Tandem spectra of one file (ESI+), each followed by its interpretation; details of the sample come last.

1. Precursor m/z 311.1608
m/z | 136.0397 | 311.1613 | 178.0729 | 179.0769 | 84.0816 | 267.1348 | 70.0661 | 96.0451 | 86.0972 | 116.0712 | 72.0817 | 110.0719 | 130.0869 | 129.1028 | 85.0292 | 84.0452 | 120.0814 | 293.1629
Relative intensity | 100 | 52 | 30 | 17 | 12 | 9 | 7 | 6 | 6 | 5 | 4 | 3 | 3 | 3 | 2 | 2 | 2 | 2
annotation | C7H6NO2+ | C15H23N2O5+ (precursor) | C6H12NO5+ | - | C5H10N+ | C13H19N2O4+ (C2H4O lost) | C4H8N+ | C5H6NO+ | C5H12N+ | C5H10NO2+ | C4H10N+ | - | - | - | - | - | - | -
-> Best ion formula, uncertain: C15H23N2O5+. Another ion of the same compound would help confirm this. Estimated probability 0.67. Elutes at 10.2 min.

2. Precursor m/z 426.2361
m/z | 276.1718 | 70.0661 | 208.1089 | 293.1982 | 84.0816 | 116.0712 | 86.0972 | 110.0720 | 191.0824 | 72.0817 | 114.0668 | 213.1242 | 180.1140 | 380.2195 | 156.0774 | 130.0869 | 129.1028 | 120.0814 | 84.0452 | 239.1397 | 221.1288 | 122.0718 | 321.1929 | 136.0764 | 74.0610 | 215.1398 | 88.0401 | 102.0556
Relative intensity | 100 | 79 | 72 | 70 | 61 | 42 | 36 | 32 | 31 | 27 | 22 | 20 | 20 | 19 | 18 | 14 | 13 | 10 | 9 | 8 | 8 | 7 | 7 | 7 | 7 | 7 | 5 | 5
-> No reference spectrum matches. Tentative formulas, best first: C19H32N5O6+ (score 0.12, explains 100%). Small ions: 156.0774 C6H10N3O2+, 136.0764 C8H10NO+, 130.0869 C6H12NO2+, 129.1028 C6H13N2O+, 122.0718 C6H8N3+, 120.0814 C8H10N+, 116.0712 C5H10NO2+, 114.0668 C4H8N3O+, 110.0720 C5H8N3+, 102.0556 C4H8NO2+, 88.0401 C3H6NO2+, 86.0972 C5H12N+, 84.0816 C5H10N+, 84.0452 C4H6NO+, 74.0610 C3H8NO+, 72.0817 C4H10N+, 70.0661 C4H8N+. Possible markers: 110.0720 (histidine immonium), 86.0972 (leucine or isoleucine immonium), 84.0816 (lysine or pipecolate immonium). Elutes at 10.2 min.

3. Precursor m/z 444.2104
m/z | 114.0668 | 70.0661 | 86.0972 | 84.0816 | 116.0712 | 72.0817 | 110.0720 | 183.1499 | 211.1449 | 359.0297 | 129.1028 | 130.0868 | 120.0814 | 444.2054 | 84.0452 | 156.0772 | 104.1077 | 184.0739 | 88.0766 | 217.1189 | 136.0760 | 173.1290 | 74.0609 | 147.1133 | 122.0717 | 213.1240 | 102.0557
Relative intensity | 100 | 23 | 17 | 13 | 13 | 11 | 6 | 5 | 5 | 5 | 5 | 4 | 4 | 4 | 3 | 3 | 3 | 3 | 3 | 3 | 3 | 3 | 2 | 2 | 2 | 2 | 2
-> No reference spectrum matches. No formula scored well. Small ions: 116.0712 C5H10NO2+, 114.0668 C4H8N3O+, 110.0720 C5H8N3+, 86.0972 C5H12N+, 84.0816 C5H10N+, 72.0817 C4H10N+, 70.0661 C4H8N+. Possible markers: 70.0661 (proline immonium). Elutes at 10.2 min.

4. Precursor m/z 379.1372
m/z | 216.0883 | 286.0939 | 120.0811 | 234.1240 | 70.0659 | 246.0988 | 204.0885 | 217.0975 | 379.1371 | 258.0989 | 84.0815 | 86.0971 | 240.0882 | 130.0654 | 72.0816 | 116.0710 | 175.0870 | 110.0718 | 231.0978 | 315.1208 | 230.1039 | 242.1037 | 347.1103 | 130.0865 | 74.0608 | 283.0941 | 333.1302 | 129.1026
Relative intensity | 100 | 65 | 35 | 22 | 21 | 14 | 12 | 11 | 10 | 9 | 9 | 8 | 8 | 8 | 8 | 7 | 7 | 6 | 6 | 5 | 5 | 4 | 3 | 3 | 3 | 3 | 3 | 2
annotation | - | C13H12N5O3+ (C2H7NO3 lost) | C8H10N+ | - | C4H8N+ | C10H16NO6+ | - | C12H13N2O2+ | C15H19N6O6+ (precursor) | - | C5H10N+ | C5H12N+ | C11H14NO5+ | C9H8N+ | C4H10N+ | C5H10NO2+ | C10H11N2O+ | C5H8N3+ | - | C14H15N6O3+ (CH2O2 + H2O lost) | C10H16NO5+ | C11H16NO5+ | - | - | - | - | - | -
-> Ion C15H19N6O6+, likely [M+H]+ of C15H18N6O6; structure open. Estimated probability 0.87. Elutes at 10.3 min.
Ranked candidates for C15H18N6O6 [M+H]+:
- COC(=O)NC(C(=O)O)C(O)Cc1c(C)nc2n(C)c3nc[nH]c3c(=O)n12 (in silico) 0.22
- none of these 0.78

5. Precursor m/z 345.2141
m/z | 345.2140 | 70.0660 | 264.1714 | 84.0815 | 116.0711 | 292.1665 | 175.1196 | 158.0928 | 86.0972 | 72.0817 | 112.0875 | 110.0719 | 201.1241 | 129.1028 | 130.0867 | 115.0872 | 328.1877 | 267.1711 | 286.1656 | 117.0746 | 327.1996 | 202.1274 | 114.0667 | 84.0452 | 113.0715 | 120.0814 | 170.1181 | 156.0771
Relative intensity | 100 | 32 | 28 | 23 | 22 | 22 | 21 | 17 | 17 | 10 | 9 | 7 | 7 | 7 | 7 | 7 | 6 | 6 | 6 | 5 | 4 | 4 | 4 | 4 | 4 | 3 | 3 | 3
annotation | C15H29N4O5+ (precursor) | C4H8N+ | C14H22N3O2+ (CH7NO3 lost) | C5H10N+ | C5H10NO2+ | C15H22N3O3+ (2 H2O + NH3 lost) | C6H15N4O2+ | C6H12N3O2+ | C5H12N+ | C4H10N+ | C5H10N3+ | C5H8N3+ | C9H17N2O3+ | C6H13N2O+ | C6H12NO2+ | C5H11N2O+ | C15H26N3O5+ (NH3 lost) | C14H23N2O3+ (CH6N2O2 lost) | C14H24NO5+ (CH5N3 lost) | - | - | - | C4H8N3O+ | C4H6NO+ | C5H9N2O+ | C8H10N+ | C9H16NO2+ | C6H10N3O2+
-> Ion C15H29N4O5+, likely [M+H]+ of C15H28N4O5; structure open. A better scan would help confirm this. Estimated probability 0.85. Elutes at 10.3 min.
Ranked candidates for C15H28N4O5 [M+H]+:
- N=C(N)NCCCC(NC(=O)CCCCCCCC(=O)O)C(=O)O (in silico) 0.17
- none of these 0.83

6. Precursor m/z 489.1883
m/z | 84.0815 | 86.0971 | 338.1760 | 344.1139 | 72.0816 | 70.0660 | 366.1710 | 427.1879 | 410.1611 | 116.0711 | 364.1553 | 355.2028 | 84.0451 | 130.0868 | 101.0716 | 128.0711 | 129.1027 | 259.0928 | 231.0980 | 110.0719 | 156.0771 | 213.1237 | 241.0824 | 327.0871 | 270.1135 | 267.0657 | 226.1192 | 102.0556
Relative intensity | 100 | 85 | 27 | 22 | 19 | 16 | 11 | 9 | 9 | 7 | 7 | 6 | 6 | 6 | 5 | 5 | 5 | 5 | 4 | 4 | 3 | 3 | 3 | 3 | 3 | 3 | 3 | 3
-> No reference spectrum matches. Tentative formulas, best first: C24H29N2O9+ (score 0.36, explains 97%). Small ions: 130.0868 C6H12NO2+, 116.0711 C5H10NO2+, 101.0716 C4H9N2O+, 86.0971 C5H12N+, 84.0815 C5H10N+, 84.0451 C4H6NO+, 72.0816 C4H10N+, 70.0660 C4H8N+. Possible markers: 86.0971 (leucine or isoleucine immonium), 84.0815 (lysine or pipecolate immonium), 70.0660 (proline immonium). Elutes at 10.3 min.

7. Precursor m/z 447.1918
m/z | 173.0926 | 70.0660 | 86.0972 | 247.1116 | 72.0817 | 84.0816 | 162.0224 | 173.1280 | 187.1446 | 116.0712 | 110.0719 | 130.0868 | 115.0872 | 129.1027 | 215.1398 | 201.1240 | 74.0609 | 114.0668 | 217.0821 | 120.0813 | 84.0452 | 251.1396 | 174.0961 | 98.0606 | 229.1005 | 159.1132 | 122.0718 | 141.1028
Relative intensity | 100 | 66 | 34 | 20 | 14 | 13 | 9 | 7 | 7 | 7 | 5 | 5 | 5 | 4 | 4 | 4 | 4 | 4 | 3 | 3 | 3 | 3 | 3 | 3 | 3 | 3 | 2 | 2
annotation | C7H13N2O3+ | C4H8N+ | C5H12N+ | C10H19N2O3S+ | C4H10N+ | C5H10N+ | C5H8NO3S+ | - | C9H19N2O2+ | C5H10NO2+ | C5H8N3+ | C6H12NO2+ | C5H11N2O+ | C6H13N2O+ | C10H19N2O3+ | C9H17N2O3+ | - | - | - | - | - | - | - | - | - | - | - | -
-> Best ion formula, uncertain: C18H31N4O7S+. Estimated probability 0.51. Elutes at 10.3 min.

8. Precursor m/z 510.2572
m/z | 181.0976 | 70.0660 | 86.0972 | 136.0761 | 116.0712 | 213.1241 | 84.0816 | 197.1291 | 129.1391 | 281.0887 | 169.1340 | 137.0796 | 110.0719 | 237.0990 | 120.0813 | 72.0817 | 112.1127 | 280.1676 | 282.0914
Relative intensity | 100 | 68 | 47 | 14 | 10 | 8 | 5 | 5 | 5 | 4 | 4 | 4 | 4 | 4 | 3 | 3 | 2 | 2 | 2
annotation | C9H13N2O2+ | C4H8N+ | C5H12N+ | C8H10NO+ | C5H10NO2+ | C10H17N2O3+ | C5H10N+ | C10H17N2O2+ | C7H17N2+ | C11H13N4O5+ | C9H17N2O+ | - | C5H8N3+ | - | - | - | - | - | -
-> Best ion formula, uncertain: C23H36N5O8+. Estimated probability 0.51. Elutes at 10.3 min.

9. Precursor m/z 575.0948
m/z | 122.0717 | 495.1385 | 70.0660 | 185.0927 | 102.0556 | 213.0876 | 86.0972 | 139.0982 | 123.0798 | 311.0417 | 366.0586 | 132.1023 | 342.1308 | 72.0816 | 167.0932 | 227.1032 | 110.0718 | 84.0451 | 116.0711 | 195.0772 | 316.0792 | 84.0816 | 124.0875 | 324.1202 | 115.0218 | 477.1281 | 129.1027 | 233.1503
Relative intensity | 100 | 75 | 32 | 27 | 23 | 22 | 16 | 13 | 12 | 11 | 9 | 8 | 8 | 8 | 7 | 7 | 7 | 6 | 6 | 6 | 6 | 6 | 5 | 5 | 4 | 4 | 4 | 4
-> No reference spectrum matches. No formula scored well. Neutral losses: SO3 to 495.1385. Small ions: 139.0982 C6H11N4+, 132.1023 C6H14NO2+, 124.0875 C6H10N3+, 122.0717 C6H8N3+, 116.0711 C5H10NO2+, 110.0718 C5H8N3+, 102.0556 C4H8NO2+, 86.0972 C5H12N+, 84.0816 C5H10N+, 84.0451 C4H6NO+, 72.0816 C4H10N+, 70.0660 C4H8N+. Possible markers: 86.0972 (leucine or isoleucine immonium), 70.0660 (proline immonium). Elutes at 10.3 min.

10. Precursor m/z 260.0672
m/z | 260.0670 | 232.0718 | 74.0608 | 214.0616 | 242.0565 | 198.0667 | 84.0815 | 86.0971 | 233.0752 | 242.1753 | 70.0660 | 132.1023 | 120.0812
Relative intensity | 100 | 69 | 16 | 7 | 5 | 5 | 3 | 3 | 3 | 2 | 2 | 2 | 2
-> Ion C12H10N3O4+, likely [M+H]+ of C12H9N3O4; structure open. Elutes at 10.3 min.

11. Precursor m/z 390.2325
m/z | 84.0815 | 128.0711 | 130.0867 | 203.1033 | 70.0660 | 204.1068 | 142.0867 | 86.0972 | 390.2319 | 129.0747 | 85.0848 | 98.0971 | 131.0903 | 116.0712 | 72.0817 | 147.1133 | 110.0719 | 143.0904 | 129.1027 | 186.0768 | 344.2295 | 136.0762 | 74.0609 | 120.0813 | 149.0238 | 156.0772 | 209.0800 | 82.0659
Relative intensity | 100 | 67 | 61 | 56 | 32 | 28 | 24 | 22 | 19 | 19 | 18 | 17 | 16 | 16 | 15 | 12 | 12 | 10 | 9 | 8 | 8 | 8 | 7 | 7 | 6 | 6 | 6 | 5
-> Ion C18H33N2O7+, likely [M+H]+ of C18H32N2O7; structure open. Class: Carboxylic acids and derivatives. The selected precursor is its M+1 isotope peak. Estimated probability 0.82. Elutes at 10.3 min.

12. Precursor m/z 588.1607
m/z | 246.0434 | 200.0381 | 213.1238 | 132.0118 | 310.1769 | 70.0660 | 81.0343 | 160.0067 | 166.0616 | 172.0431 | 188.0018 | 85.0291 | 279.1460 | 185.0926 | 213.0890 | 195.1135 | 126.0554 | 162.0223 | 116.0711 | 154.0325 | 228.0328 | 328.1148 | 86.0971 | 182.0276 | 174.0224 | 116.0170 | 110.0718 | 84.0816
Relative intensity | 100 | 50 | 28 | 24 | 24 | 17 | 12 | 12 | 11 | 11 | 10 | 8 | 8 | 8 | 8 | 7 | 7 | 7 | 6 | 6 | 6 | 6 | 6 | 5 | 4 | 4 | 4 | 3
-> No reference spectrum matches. No formula scored well. Small ions: 126.0554 C6H8NO2+, 116.0711 C5H10NO2+, 86.0971 C5H12N+, 85.0291 C4H5O2+, 81.0343 C5H5O+, 70.0660 C4H8N+. Possible markers: 70.0660 (proline immonium). Elutes at 10.3 min.

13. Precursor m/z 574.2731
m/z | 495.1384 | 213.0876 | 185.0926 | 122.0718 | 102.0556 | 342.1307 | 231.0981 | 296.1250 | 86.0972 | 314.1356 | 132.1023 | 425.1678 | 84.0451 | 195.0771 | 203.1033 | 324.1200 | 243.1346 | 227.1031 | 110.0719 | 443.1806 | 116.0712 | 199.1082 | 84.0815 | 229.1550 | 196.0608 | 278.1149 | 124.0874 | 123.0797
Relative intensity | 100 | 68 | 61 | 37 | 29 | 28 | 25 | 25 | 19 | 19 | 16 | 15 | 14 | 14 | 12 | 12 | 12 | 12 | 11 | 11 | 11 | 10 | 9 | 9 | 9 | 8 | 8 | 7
annotation | - | C9H13N2O4+ | C8H13N2O3+ | C6H8N3+ | C4H8NO2+ | C14H20N3O7+ | C9H15N2O5+ | C13H18N3O5+ | C5H12N+ | C13H20N3O6+ | C6H14NO2+ | C18H25N4O8+ | C4H6NO+ | C9H11N2O3+ | C8H15N2O4+ | C14H18N3O6+ | C11H19N2O4+ | C10H15N2O4+ | C5H8N3+ | C18H27N4O9+ | C5H10NO2+ | C9H15N2O3+ | C5H10N+ | C11H21N2O3+ | C9H10NO4+ | C13H16N3O4+ | C6H10N3+ | -
-> Best ion formula, uncertain: C24H40N5O11+. Estimated probability 0.61. Elutes at 10.3 min.

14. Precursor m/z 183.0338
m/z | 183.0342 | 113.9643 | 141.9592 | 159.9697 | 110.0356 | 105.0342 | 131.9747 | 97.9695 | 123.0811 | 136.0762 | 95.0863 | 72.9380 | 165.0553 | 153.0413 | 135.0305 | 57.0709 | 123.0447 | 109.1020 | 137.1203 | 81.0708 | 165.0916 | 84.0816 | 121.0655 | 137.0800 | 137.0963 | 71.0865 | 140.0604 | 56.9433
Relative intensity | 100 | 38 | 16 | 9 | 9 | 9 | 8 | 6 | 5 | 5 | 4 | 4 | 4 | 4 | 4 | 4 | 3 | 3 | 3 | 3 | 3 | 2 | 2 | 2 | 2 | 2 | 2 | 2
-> Likely iron adduct ion: FeC7H13NO+. Estimated probability 0.76. Elutes at 10.3 min.

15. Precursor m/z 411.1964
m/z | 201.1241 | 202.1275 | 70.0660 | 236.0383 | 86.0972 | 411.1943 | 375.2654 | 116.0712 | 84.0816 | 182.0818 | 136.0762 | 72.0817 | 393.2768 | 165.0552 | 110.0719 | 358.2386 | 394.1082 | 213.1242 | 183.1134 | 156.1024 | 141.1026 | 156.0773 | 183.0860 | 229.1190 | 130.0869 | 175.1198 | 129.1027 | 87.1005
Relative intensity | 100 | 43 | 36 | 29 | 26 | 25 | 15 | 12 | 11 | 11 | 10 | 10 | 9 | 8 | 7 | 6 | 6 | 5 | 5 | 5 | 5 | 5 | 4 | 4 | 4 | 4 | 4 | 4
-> Tentatively Asp-Ile-Tyr, CCC(C)C(NC(=O)C(N)CC(=O)O)C(=O)NC(Cc1ccc(O)cc1)C(=O)O or a related isomer (C19H27N3O7, [M+H]+). Class: Polypeptides. The selected precursor is its M+1 isotope peak. Estimated probability 0.51. Elutes at 10.4 min.

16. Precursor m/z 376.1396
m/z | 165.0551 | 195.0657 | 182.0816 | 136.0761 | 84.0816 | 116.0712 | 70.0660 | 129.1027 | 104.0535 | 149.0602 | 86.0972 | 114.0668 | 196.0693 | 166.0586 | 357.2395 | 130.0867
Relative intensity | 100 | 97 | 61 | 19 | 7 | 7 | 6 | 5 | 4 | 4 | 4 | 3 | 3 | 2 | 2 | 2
annotation | C9H9O3+ | C10H11O4+ | C9H12NO3+ | C8H10NO+ | C5H10N+ | C5H10NO2+ | C4H8N+ | - | - | C9H9O2+ | - | - | - | - | - | -
-> Ion C19H22NO7+, likely [M+H]+ of C19H21NO7; structure open. Class: Carboxylic acids and derivatives. Estimated probability 0.86. Elutes at 10.4 min.

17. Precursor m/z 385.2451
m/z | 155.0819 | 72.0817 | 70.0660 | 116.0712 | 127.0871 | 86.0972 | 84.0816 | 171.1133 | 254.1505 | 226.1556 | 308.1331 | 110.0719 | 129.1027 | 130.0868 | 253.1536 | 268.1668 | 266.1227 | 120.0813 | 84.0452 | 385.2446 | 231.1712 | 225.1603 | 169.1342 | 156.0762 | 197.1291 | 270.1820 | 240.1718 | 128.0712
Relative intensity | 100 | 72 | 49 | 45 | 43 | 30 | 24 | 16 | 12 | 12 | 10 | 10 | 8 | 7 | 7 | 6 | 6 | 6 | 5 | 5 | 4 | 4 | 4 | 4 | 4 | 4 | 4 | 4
annotation | C7H11N2O2+ | C4H10N+ | C4H8N+ | C5H10NO2+ | C6H11N2O+ | C5H12N+ | C5H10N+ | C8H15N2O2+ | C12H20N3O3+ | C11H20N3O2+ | - | C5H8N3+ | C6H13N2O+ | C6H12NO2+ | - | C13H22N3O3+ | - | C8H10N+ | C4H6NO+ | C18H33N4O5+ (precursor) | C11H23N2O3+ | C12H21N2O2+ | C9H17N2O+ | - | C10H17N2O2+ | - | - | -
-> Ion C18H33N4O5+, likely [M+H]+ of C18H32N4O5; structure open. Class: Polypeptides. A better scan would help confirm this. Estimated probability 0.91. Elutes at 10.4 min.
Ranked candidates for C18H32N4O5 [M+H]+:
- CC(C)CC(NC(=O)C1CCCN1C(=O)CNC(=O)C(N)C(C)C)C(=O)O (in silico) 0.04
- CCC(C)C(NC(=O)C1CCCN1C(=O)CNC(=O)C(N)C(C)C)C(=O)O (in silico) 0.03
- CCC(C)C(NC(=O)C1CCCN1C(=O)C(NC(=O)CN)C(C)C)C(=O)O (in silico) 0.03
- none of these 0.90

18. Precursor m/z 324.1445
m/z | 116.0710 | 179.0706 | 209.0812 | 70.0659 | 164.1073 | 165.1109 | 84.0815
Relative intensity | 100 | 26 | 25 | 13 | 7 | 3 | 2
annotation | C5H10NO2+ | C10H11O3+ | C11H13O4+ | C4H8N+ | C10H14NO+ | - | -
-> Ion C16H22NO6+, likely [M+H]+ of C16H21NO6; structure open. Class: Carboxylic acids and derivatives. Estimated probability 0.76. Elutes at 10.4 min.

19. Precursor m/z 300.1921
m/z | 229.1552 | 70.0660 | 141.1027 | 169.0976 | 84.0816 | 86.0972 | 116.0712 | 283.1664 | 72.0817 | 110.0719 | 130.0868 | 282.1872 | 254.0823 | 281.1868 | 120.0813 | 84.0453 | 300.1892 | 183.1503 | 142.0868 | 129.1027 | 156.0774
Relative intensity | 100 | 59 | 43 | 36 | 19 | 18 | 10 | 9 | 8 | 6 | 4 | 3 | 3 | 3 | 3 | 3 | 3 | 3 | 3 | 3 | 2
annotation | C11H21N2O3+ (C3H5NO lost) | C4H8N+ | C7H13N2O+ | C8H13N2O2+ | C5H10N+ | C5H12N+ | C5H10NO2+ | C14H23N2O4+ (NH3 lost) | C4H10N+ | C5H8N3+ | C6H12NO2+ | - | - | - | - | - | - | - | - | - | -
-> Tentatively Ala-Pro-Ile, CCC(C)C(NC(=O)C1CCCN1C(=O)C(C)N)C(=O)O or a related isomer (C14H25N3O4, [M+H]+). Estimated probability 0.53. Elutes at 10.4 min.
Ranked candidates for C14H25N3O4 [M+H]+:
- Ala-Pro-Ile, CCC(C)C(NC(=O)C1CCCN1C(=O)C(C)N)C(=O)O 0.29
- Ala-Pro-Leu, CC(C)CC(NC(=O)C1CCCN1C(=O)C(C)N)C(=O)O 0.12
- none of these 0.59

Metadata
Sample origin: Mus musculus
Instrument: Q-Exactive
Study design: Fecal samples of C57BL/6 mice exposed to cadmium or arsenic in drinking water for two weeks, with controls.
Method: nanoLC Q-Exactive positive DDA
Medium: drinking water
Time: 2 weeks exposure
Material: feces
Strain: C57BL/6
Study: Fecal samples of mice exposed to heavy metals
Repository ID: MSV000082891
